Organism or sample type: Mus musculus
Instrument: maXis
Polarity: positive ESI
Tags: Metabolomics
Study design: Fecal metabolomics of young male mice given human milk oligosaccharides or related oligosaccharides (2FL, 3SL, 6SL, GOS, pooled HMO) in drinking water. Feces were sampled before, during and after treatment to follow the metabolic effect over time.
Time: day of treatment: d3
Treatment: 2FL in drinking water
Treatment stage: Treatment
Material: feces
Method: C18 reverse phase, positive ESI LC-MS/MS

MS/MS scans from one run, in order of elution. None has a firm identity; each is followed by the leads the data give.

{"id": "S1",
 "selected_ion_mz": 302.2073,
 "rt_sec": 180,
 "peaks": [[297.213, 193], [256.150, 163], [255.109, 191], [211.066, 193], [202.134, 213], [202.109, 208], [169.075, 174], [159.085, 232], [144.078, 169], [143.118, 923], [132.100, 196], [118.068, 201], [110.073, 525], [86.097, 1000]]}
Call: Ion formula probably C14H28N3O4+. A better scan would help confirm this.

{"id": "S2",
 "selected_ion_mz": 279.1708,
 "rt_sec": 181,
 "peaks": [[233.134, 133], [218.109, 164], [217.101, 70], [205.101, 121], [204.092, 105], [203.086, 78], [191.086, 262], [179.086, 113, "C14H11+"], [178.077, 68], [120.081, 1000, "C8H10N+"], [117.070, 171, "C9H9+"], [105.070, 127, "C8H9+"], [103.055, 162, "C8H7+"], [91.056, 86]]}
Call: [M+H]+ of C15H22N2O3; a weak lead is Phenylalanylisoleucine, CCC(C)C(NC(=O)C(N)Cc1ccccc1)C(=O)O or something close to it. Class: Carboxylic acids and derivatives. Estimated probability 0.68.

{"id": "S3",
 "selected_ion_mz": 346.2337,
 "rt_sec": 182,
 "peaks": [[204.123, 76, "C9H18NO4+"], [188.147, 142], [187.145, 1000, "C9H19N2O2+"], [144.086, 86], [143.120, 118], [142.122, 187], [131.060, 111, "C8H7N2+"], [124.115, 78], [116.069, 92], [110.098, 76], [110.073, 90], [88.040, 76, "C3H6NO2+"], [86.097, 182, "C5H12N+"], [84.083, 200]]}
Call: Ion formula probably C16H32N3O5+. Estimated probability 0.56.
Candidates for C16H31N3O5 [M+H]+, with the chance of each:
  Thr-Leu-Ile, CCC(C)C(NC(=O)C(CC(C)C)NC(=O)C(N)C(C)O)C(=O)O 14%
  Thr-Ile-Ile, CCC(C)C(NC(=O)C(NC(=O)C(N)C(C)O)C(C)CC)C(=O)O 8%
  Thr-Leu-Leu, CC(C)CC(NC(=O)C(CC(C)C)NC(=O)C(N)C(C)O)C(=O)O 7%
  Thr-Ile-Leu, CCC(C)C(NC(=O)C(N)C(C)O)C(=O)NC(CC(C)C)C(=O)O 7%
  none of these 64%

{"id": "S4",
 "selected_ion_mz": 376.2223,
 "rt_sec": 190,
 "peaks": [[351.068, 95], [287.182, 80], [263.157, 105], [233.166, 251, "C14H21N2O+"], [217.098, 82, "C12H13N2O2+"], [187.124, 84, "C12H15N2+"], [182.089, 80], [162.053, 84], [121.088, 114, "C8H11N+•"], [120.082, 1000, "C8H10N+"], [116.070, 282, "C5H10NO2+"], [86.096, 121, "C5H12N+"], [84.082, 95, "C5H10N+"], [82.067, 91]]}
Call: C20H30N3O4+; most likely C20H29N3O4 as [M+H]+. No structure assigned. A better scan would help confirm this. Estimated probability 0.71.
Candidates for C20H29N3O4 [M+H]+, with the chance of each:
  Leu-Phe-Pro, CC(C)CC(N)C(=O)NC(Cc1ccccc1)C(=O)N1CCCC1C(=O)O 11%
  Ile-Phe-Pro, CCC(C)C(N)C(=O)NC(Cc1ccccc1)C(=O)N1CCCC1C(=O)O 6%
  Phe-Leu-Pro, CC(C)CC(NC(=O)C(N)Cc1ccccc1)C(=O)N1CCCC1C(=O)O 4%
  Phe-Ile-Pro, CCC(C)C(NC(=O)C(N)Cc1ccccc1)C(=O)N1CCCC1C(=O)O 3%
  none of these 76%

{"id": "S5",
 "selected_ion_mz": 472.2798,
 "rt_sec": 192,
 "peaks": [[472.280, 406, "C26H38N3O5+ (precursor)"], [277.188, 278], [236.129, 638, "C13H18NO3+"], [235.141, 310], [229.117, 211], [206.117, 1000, "C12H16NO2+"], [205.133, 249, "C12H17N2O+"], [195.113, 269, "C10H15N2O2+"], [170.061, 204], [156.078, 239], [137.063, 208], [120.082, 378], [110.071, 465, "C5H8N3+"], [86.098, 274]]}
Call: C26H38N3O5+; most likely C26H37N3O5 as [M+H]+. No structure assigned. Class: Phenols. A better scan would help confirm this. Estimated probability 0.78.
Candidates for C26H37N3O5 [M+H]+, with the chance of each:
  COc1cc(CCC(=O)NCCCCNCCCNC(=O)CCc2ccc(O)cc2)ccc1O (in silico) 14%
  none of these 86%

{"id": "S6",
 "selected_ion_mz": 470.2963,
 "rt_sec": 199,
 "peaks": [[355.233, 201, "C17H31N4O4+"], [338.207, 116, "C17H28N3O4+"], [337.221, 137], [242.150, 332, "C11H20N3O3+"], [229.154, 262], [225.125, 118, "C11H17N2O3+"], [224.139, 360], [214.156, 1000, "C10H20N3O2+"], [197.129, 797, "C10H17N2O2+"], [196.145, 556, "C10H18N3O+"], [169.134, 169, "C9H17N2O+"], [141.067, 117], [129.067, 136, "C5H9N2O2+"], [116.071, 323, "C5H10NO2+"]]}
Call: Ion formula probably C22H40N5O6+. Estimated probability 0.69.
Candidates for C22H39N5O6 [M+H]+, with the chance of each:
  Gln-Leu-Leu-Pro, CC(C)CC(NC(=O)C(N)CCC(N)=O)C(=O)NC(CC(C)C)C(=O)N1CCCC1C(=O)O 17%
  none of these 83%

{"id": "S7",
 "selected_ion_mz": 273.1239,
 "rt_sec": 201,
 "peaks": [[273.123, 121, "C15H17N2O3+ (precursor)"], [163.058, 123], [162.056, 1000, "C9H8NO2+"], [144.046, 103], [134.061, 61, "C8H8NO+"], [116.050, 56, "C8H6N+"], [84.082, 102]]}
Call: C15H17N2O3+; most likely C15H16N2O3 as [M+H]+. No structure assigned. A better scan would help confirm this. Estimated probability 0.73.

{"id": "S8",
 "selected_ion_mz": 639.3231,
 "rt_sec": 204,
 "peaks": [[524.259, 102], [377.193, 182, "C16H29N2O8+"], [350.200, 78], [349.197, 357], [331.185, 162], [295.166, 90, "C15H23N2O4+"], [279.134, 79, "C14H19N2O4+"], [263.138, 337, "C14H19N2O3+"], [237.118, 131], [236.113, 1000, "C9H18NO6+"], [218.103, 112, "C9H16NO5+"], [215.139, 89, "C10H19N2O3+"], [120.081, 130, "C8H10N+"], [116.070, 185, "C5H10NO2+"]]}
Call: C30H47N4O11+; most likely C30H46N4O11 as [M+H]+. No structure assigned. Class: Carboxylic acids and derivatives. Estimated probability 0.87.
Candidates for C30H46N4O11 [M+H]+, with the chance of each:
  CC(C)CC(NC(=O)C(NCC(=O)C(O)C(O)C(O)CO)C(C)O)C(=O)NC(Cc1ccccc1)C(=O)N1CCCC1C(=O)O (in silico) 9%
  CCC(C)C(NC(=O)C(NCC(=O)C(O)C(O)C(O)CO)C(C)O)C(=O)NC(Cc1ccccc1)C(=O)N1CCCC1C(=O)O (in silico) 9%
  none of these 82%

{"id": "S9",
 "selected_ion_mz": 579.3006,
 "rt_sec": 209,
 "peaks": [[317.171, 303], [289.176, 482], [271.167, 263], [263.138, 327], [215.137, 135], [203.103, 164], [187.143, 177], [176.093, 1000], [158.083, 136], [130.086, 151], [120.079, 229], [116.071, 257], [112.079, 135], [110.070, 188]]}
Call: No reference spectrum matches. Formula: undetermined. By mass alone: 116.071 C5H10NO2+.

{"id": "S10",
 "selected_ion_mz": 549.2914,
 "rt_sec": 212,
 "peaks": [[287.160, 255, "C13H23N2O5+"], [264.142, 67], [263.139, 383, "C14H19N2O3+"], [260.169, 80], [259.165, 654, "C12H23N2O4+"], [241.155, 61, "C12H21N2O3+"], [239.177, 74, "C13H23N2O2+"], [213.159, 88, "C11H21N2O2+"], [173.092, 47, "C7H13N2O3+"], [147.086, 70], [146.082, 1000, "C6H12NO3+"], [120.081, 216, "C8H10N+"], [116.071, 345, "C5H10NO2+"], [100.076, 168, "C5H10NO+"]]}
Call: Ion formula probably C27H41N4O8+. Estimated probability 0.63.

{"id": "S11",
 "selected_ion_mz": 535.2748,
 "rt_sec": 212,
 "peaks": [[273.144, 185, "C12H21N2O5+"], [271.168, 164], [264.140, 176], [263.138, 776, "C14H19N2O3+"], [253.155, 297, "C13H21N2O3+"], [245.150, 946, "C11H21N2O4+"], [243.169, 461], [225.160, 869, "C12H21N2O2+"], [132.066, 563, "C5H10NO3+"], [130.087, 385, "C6H12NO2+"], [120.082, 1000, "C8H10N+"], [116.072, 657, "C5H10NO2+"], [112.075, 258, "C6H10NO+"], [86.097, 137, "C5H12N+"]]}
Call: C26H39N4O8+; most likely C26H38N4O8 as [M+H]+. No structure assigned. Class: Polypeptides. Estimated probability 0.89.

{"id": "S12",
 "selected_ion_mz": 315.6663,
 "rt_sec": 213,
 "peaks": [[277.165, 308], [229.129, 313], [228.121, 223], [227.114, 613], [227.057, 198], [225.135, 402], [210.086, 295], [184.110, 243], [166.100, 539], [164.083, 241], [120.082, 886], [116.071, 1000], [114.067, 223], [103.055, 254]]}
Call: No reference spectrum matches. Formula: undetermined. By mass alone: 103.055 C8H7+.

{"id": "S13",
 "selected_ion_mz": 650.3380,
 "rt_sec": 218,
 "peaks": [[388.210, 226], [370.199, 194, "C17H28N3O6+"], [364.217, 190], [363.210, 221, "C28H27+"], [360.211, 459], [342.206, 250, "C21H28NO3+"], [274.139, 234, "C11H20N3O5+"], [263.138, 387], [250.129, 573], [247.128, 1000], [213.161, 258, "C11H21N2O2+"], [120.083, 232], [116.069, 293], [100.077, 280, "C5H10NO+"]]}
Call: C31H48N5O10+; most likely C31H47N5O10 as [M+H]+. No structure assigned. Class: Carboxylic acids and derivatives. Estimated probability 0.77.

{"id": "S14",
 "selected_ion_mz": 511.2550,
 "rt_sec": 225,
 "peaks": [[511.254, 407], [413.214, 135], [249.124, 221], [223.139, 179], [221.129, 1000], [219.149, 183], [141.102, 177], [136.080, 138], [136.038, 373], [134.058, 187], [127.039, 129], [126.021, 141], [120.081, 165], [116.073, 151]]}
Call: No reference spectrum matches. Formula: undetermined. By mass alone: 141.102 C7H13N2O+, 120.081 C8H10N+.

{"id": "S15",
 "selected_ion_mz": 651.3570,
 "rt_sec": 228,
 "peaks": [[482.268, 359, "C29H38O6+•"], [387.190, 708, "C21H27N2O5+"], [377.207, 350, "C20H29N2O5+"], [369.178, 454], [359.197, 646, "C20H27N2O4+"], [342.191, 407], [341.186, 821, "C20H25N2O3+"], [311.174, 631, "C16H25NO5+•"], [282.132, 370], [264.124, 1000, "C14H18NO4+"], [246.113, 450, "C14H16NO3+"], [229.156, 474, "C11H21N2O3+"], [136.076, 353, "C8H10NO+"], [116.071, 404, "C5H10NO2+"]]}
Call: Ion formula probably C32H51N4O10+. A better scan would help confirm this. Estimated probability 0.60.
Candidates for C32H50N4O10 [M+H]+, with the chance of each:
  CC(C)CC(NC(=O)C(Cc1ccccc1)NCC(=O)C(O)C(O)C(O)CO)C(=O)NC(CC(C)C)C(=O)N1CCCC1C(=O)O (in silico) 10%
  none of these 90%

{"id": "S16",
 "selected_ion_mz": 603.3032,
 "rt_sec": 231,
 "peaks": [[470.223, 229, "C29H30N2O4+•"], [342.176, 230, "C13H28NO9+"], [341.166, 544, "C11H25N4O8+"], [313.176, 1000, "C15H25N2O5+"], [267.166, 248, "C9H23N4O5+"], [263.140, 809, "C14H19N2O3+"], [228.087, 413, "C10H14NO5+"], [200.091, 477, "C7H12N4O3+•"], [182.082, 331, "C9H12NO3+"], [180.103, 232], [143.119, 318, "C7H15N2O+"], [121.087, 256], [120.081, 564, "C8H10N+"], [116.071, 245, "C5H10NO2+"]]}
Call: C30H43N4O9+; most likely C30H42N4O9 as [M+H]+. No structure assigned. A better scan would help confirm this. Estimated probability 0.71.

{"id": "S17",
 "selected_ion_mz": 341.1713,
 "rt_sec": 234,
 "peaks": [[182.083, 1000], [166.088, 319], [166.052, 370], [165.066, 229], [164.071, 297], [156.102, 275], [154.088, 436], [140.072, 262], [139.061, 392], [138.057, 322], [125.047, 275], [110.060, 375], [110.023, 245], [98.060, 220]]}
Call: Composition C16H25N2O6+; not identified further. A better scan would help confirm this.

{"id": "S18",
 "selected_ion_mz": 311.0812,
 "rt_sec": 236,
 "peaks": [[311.081, 177, "C12H15N4O4S+ (precursor)"], [245.104, 201, "C12H13N4O2+ (H2O2S lost)"], [230.081, 89], [218.020, 184], [173.058, 168], [156.077, 1000, "C6H10N3O2+ (piece *Nc1cc(OC)nc(OC)n1)"], [156.013, 310, "C6H6NO2S+ (piece *S(=O)(=O)c1ccc(N)cc1)"], [155.070, 113, "C8H11O3+"], [154.061, 293, "C6H8N3O2+ (piece *Nc1cc(OC)nc(OC)n1)"], [141.054, 100], [127.051, 85], [109.065, 95, "C7H9O+"], [108.045, 642, "C6H6NO+"], [92.050, 108, "C6H6N+ (piece *c1ccc(N)cc1)"]]}
Call: Likely Sulfadimethoxine, COc1cc(NS(=O)(=O)c2ccc(N)cc2)nc(OC)n1 (C12H14N4O4S, [M+H]+). Class: Benzene and substituted derivatives. Estimated probability 0.75.
Candidates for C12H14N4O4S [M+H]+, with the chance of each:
  Sulfadimethoxine, COc1cc(NS(=O)(=O)c2ccc(N)cc2)nc(OC)n1 75%
  sulphamoprine, COc1cc(OC)nc(NS(=O)(=O)c2ccc(N)cc2)n1 9%
  Sulfadoxine, COc1ncnc(NS(=O)(=O)c2ccc(N)cc2)c1OC 5%
  none of these 11%

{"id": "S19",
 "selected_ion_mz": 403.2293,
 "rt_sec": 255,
 "peaks": [[403.230, 565, "C18H36NaO8+ (precursor)"], [401.290, 56], [333.216, 60], [332.213, 186], [331.210, 1000, "C15H32NaO6+ (C3H4O2 lost)"], [277.115, 21], [273.164, 43], [246.107, 24], [236.158, 22], [187.040, 24], [133.101, 21], [116.072, 21], [111.043, 22], [91.054, 36]]}
Call: C18H36NaO8+; most likely C18H36O8 as [M+Na]+. No structure assigned. A better scan would help confirm this. Estimated probability 0.74.
Candidates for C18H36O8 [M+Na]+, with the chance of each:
  CC(O)COC(C)COC(C)COC(C)COC(C)COCCC(=O)O 23%
  CCC(C)COCCOCCOCCOCCOCCOCCC(=O)O 9%
  none of these 68%

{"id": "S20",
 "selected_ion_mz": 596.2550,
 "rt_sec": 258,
 "peaks": [[464.270, 182], [463.270, 397], [462.267, 1000], [338.257, 146], [337.253, 633, "C24H33O+"], [319.242, 307, "C24H31+"], [243.176, 134, "C17H23O+"], [227.180, 116, "C17H23+"], [227.142, 231], [213.165, 215, "C16H21+"], [209.131, 185], [208.066, 135], [199.148, 209, "C15H19+"], [126.023, 430, "C2H8NO3S+"]]}
Call: [M+H]+ of C26H45NO10S2; a weak lead is 3-Sulfocholyltaurine, CC(CCC(=O)NCCS(=O)(=O)O)C1CCC2C3C(O)CC4CC(OS(=O)(=O)O)CCC4(C)C3CC(O)C12C or something close to it. Class: Steroids and steroid derivatives. Estimated probability 0.52.
Candidates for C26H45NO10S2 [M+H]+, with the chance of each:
  3-Sulfocholyltaurine, CC(CCC(=O)NCCS(=O)(=O)O)C1CCC2C3C(O)CC4CC(OS(=O)(=O)O)CCC4(C)C3CC(O)C12C 40%
  CC(CCC(=O)NCCS(=O)(=O)O)C1CCC2C3C(OS(=O)(=O)O)CC4CC(O)CCC4(C)C3CC(O)C12C 13%
  CC(CCC(=O)NCCS(=O)(=O)O)C1CCC2C3C(OS(=O)(=O)O)C(O)C4CC(O)CCC4(C)C3CCC12C 6%
  none of these 41%

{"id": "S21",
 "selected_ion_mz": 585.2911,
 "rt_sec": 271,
 "peaks": [[324.162, 139], [323.159, 392], [296.167, 327], [295.165, 1000, "C15H23N2O4+"], [267.172, 159, "C14H23N2O3+"], [263.139, 439, "C14H19N2O3+"], [251.139, 115, "C13H19N2O3+"], [227.099, 155, "C5H15N4O6+"], [184.095, 122, "C7H12N4O2+•"], [182.081, 423, "C9H12NO3+"], [166.088, 125], [154.088, 65], [120.081, 575, "C8H10N+"], [116.071, 479, "C5H10NO2+"]]}
Call: C30H41N4O8+; most likely C30H40N4O8 as [M+H]+. No structure assigned. Estimated probability 0.73.

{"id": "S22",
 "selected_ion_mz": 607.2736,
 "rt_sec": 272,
 "peaks": [[607.274, 1000, "C30H40N4NaO8+ (precursor)"], [563.241, 96], [511.227, 70], [510.219, 169], [466.229, 67, "C21H35N2NaO8+•"], [464.221, 117], [424.180, 66, "C27H24N2O3+•"], [377.151, 70, "C22H21N2O4+"], [363.151, 69], [263.102, 71, "C13H15N2O4+"], [235.106, 94, "C10H16N2NaO3+"], [180.105, 190], [120.082, 83], [116.070, 81, "C5H10NO2+"]]}
Call: C30H40N4NaO8+; most likely C30H40N4O8 as [M+Na]+. No structure assigned. Another ion of the same compound would help confirm this. Estimated probability 0.71.

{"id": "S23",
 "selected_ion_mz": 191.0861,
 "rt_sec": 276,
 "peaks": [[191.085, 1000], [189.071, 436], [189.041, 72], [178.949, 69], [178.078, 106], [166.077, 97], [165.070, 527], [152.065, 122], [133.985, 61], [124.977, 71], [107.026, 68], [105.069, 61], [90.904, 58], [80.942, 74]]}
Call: Ion formula probably C15H11+.

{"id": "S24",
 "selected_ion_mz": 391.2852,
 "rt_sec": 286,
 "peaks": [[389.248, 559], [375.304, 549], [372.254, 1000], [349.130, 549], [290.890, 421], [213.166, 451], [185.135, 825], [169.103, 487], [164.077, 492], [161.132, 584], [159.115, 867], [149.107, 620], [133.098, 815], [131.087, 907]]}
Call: Composition C24H39O4+; not identified further. A better scan would help confirm this.

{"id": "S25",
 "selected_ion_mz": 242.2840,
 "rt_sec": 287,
 "peaks": [[242.284, 831, "C16H36N+ (precursor)"], [186.221, 404, "C12H28N+ (C4H8 lost)"], [185.207, 80], [184.207, 256, "C12H26N+ (C4H10 lost)"], [184.040, 65], [173.992, 68], [161.094, 71], [144.170, 74], [143.161, 135], [142.159, 1000, "C9H20N+"], [130.160, 140, "C8H20N+"], [128.143, 194, "C8H18N+"], [100.113, 306], [84.978, 67]]}
Call: Composition C16H36N+; not identified further. Class: Organonitrogen compounds. A better scan would help confirm this. Estimated probability 0.97.

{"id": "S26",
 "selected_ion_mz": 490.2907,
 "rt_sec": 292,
 "peaks": [[488.339, 46], [484.266, 47], [465.247, 48], [448.244, 42, "C23H34N3O6+ (C3H6 lost)"], [423.272, 40], [323.237, 39], [262.143, 135], [235.154, 156], [234.149, 1000, "C14H20NO2+"], [229.156, 75, "C11H21N2O3+"], [157.108, 53], [131.091, 42], [116.072, 286, "C5H10NO2+"], [86.097, 407, "C5H12N+"]]}
Call: Ion formula probably C26H40N3O6+. A better scan would help confirm this. Estimated probability 0.78.

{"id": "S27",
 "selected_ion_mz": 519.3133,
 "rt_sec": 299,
 "peaks": [[519.313, 1000, "C24H48NaO10+ (precursor)"], [450.270, 40], [448.296, 207], [447.292, 823, "C21H44NaO8+ (C3H4O2 lost)"], [413.249, 50], [328.201, 98], [284.176, 67], [215.120, 121], [199.147, 42], [199.090, 53], [197.128, 78], [148.005, 41], [144.083, 45], [120.078, 49]]}
Call: C24H48NaO10+; most likely C24H48O10 as [M+Na]+. No structure assigned. Class: Carboxylic acids and derivatives. A better scan would help confirm this. Estimated probability 0.78.
Candidates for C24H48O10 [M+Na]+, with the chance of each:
  CC(O)COC(C)COC(C)COC(C)COC(C)COC(C)COC(C)COCCC(=O)O 16%
  CC(O)COC(C)COC(C)COC(C)COC(C)COC(C)COC(C)COC(C)C(=O)O (in silico) 3%
  none of these 81%

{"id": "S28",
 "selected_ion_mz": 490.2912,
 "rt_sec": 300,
 "peaks": [[431.272, 49], [333.184, 93, "C23H25O2+"], [287.176, 35], [262.142, 130], [235.152, 229], [234.149, 1000, "C14H20NO2+"], [229.155, 88, "C11H21N2O3+"], [174.091, 44, "C11H12NO+"], [160.075, 39], [158.121, 50], [124.111, 35], [121.064, 39], [116.072, 373, "C5H10NO2+"], [86.096, 243, "C5H12N+"]]}
Call: Ion formula probably C26H40N3O6+. A better scan would help confirm this. Estimated probability 0.78.

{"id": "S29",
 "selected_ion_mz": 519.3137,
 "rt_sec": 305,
 "peaks": [[519.313, 913, "C24H48NaO10+ (precursor)"], [449.294, 72], [448.454, 79], [448.293, 348], [447.292, 1000, "C21H44NaO8+ (C3H4O2 lost)"], [389.214, 75, "C17H34NaO8+"], [386.211, 73], [365.886, 72], [306.796, 72], [304.104, 68], [284.132, 71], [273.168, 67, "C12H26NaO5+"], [165.104, 79], [127.047, 68]]}
Call: C24H48NaO10+; most likely C24H48O10 as [M+Na]+. No structure assigned. Class: Carboxylic acids and derivatives. A better scan would help confirm this. Estimated probability 0.79.
Candidates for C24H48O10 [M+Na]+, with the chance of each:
  CC(O)COC(C)COC(C)COC(C)COC(C)COC(C)COC(C)COCCC(=O)O 16%
  CC(O)COC(C)COC(C)COC(C)COC(C)COC(C)COC(C)COC(C)C(=O)O (in silico) 3%
  none of these 81%
